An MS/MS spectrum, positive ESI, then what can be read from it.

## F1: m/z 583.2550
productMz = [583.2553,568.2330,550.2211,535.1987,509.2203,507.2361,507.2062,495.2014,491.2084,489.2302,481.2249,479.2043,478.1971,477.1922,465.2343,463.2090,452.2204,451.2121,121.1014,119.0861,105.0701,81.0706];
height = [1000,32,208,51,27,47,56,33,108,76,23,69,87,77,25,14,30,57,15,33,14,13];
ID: Ion formula probably C33H35N4O6+. (p = 0.60). Collision energy 27.5.
Peaks: m/z 583.2553 C33H35N4O6+ precursor | m/z 568.2330 C32H32N4O6+• | m/z 550.2211 C32H30N4O5+• | m/z 535.1987 C31H27N4O5+ (C2H8O lost) | m/z 509.2203 C30H29N4O4+ (C3H6O2 lost) | m/z 507.2062 C32H29NO5+• | m/z 491.2084 C30H27N4O3+ (C3H8O3 lost) | m/z 489.2302 C31H29N4O2+ (C2H6O4 lost) | m/z 481.2249 C29H29N4O3+ | m/z 479.2043 C26H29N3O6+• | m/z 478.1971 C26H28N3O6+ | m/z 477.1922 C29H25N4O3+ | m/z 121.1014 C9H13+ | m/z 119.0861 C9H11+ | m/z 105.0701 C8H9+ | m/z 81.0706 C6H9+

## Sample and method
Study organism: Astragalus membranaceus
Acquired on: Q Exactive
Title: Reference metabolome of Astragalus membranaceus, several tissues, redundant spectra removed
